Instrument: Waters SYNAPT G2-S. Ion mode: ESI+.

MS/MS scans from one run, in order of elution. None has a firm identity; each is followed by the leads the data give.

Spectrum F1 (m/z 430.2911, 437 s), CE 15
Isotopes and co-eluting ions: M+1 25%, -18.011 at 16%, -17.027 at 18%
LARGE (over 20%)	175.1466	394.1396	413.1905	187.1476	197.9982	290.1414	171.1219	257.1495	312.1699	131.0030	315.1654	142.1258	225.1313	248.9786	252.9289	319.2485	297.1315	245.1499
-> Best ion formula, uncertain: C26H40NO4+. This scan alone may not settle the call. Much of the strong signal is not assigned to this ion.

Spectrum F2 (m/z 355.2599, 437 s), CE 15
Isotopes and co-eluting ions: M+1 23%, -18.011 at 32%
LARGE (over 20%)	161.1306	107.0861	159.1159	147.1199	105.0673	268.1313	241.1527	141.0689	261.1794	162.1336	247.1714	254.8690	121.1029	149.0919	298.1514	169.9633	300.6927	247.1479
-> Best ion formula, uncertain: C24H35O2+. This scan alone may not settle the call. Much of the strong signal is not assigned to this ion.

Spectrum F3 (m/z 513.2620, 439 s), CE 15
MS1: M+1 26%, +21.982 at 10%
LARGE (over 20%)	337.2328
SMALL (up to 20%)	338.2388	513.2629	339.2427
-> C24H42NaO10+; most likely C24H42O10 as [M+Na]+. No structure assigned. Likely class: Fatty Acyls.
Ranked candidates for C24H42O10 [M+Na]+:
- 10-Hydroxy-octadec-12Z-enoate-9-glucuronide, CCCCCC=CCC(O)C(CCCCCCCC(=O)O)OC1OC(C(=O)O)C(O)C(O)C1O (9%)
- 9-Hydroxy-10-O-glucuronoside-12Z-octadecenoate, CCCCCC=CCC(OC1OC(C(=O)O)C(O)C(O)C1O)C(O)CCCCCCCC(=O)O (7%)
- 12-Hydroxy-13-O-glucuronoside-octadec-9Z-enoate, CCCCCC(O)C(CC=CCCCCCCCC(=O)O)OC1OC(C(=O)O)C(O)C(O)C1O (6%)
- 12-O-Glucuronoside-13-hydroxyoctadec-9Z-enoate, CCCCCC(OC1OC(C(=O)O)C(O)C(O)C1O)C(O)CC=CCCCCCCCC(=O)O (6%)
- none of these (72%)

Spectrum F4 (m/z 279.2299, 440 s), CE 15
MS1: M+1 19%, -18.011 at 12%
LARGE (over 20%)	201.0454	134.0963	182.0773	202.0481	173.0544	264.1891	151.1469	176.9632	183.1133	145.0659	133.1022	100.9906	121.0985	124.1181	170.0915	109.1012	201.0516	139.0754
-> Best ion formula, uncertain: C18H31O2+. This scan alone may not settle the call. Much of the strong signal is not assigned to this ion.

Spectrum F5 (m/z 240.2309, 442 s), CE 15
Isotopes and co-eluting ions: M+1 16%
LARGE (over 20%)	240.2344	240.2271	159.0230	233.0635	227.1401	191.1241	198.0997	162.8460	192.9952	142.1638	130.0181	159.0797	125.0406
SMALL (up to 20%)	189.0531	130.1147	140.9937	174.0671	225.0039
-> Composition C15H30NO+; not identified further. This scan alone may not settle the call. Much of the strong signal is not assigned to this ion.

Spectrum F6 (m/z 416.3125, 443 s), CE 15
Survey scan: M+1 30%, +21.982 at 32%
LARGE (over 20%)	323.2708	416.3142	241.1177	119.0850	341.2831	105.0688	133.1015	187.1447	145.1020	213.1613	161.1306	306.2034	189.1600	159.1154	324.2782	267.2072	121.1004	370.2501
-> Composition C26H42NO3+; not identified further. This scan alone may not settle the call.

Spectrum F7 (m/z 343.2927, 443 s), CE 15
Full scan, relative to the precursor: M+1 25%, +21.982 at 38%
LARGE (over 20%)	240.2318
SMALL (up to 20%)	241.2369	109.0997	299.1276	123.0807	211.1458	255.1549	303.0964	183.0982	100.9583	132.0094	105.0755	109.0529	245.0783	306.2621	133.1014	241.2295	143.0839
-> Composition C19H39N2O3+; not identified further. Likely class: Carboxylic acids and derivatives. This scan alone may not settle the call.

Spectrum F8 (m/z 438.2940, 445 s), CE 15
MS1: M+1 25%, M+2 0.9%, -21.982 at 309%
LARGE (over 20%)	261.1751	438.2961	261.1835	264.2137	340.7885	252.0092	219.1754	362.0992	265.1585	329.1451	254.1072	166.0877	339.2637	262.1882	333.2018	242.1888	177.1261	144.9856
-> Best ion formula, uncertain: C26H41NNaO3+. This ion alone may not settle the call. Much of the strong signal is not assigned to this ion.
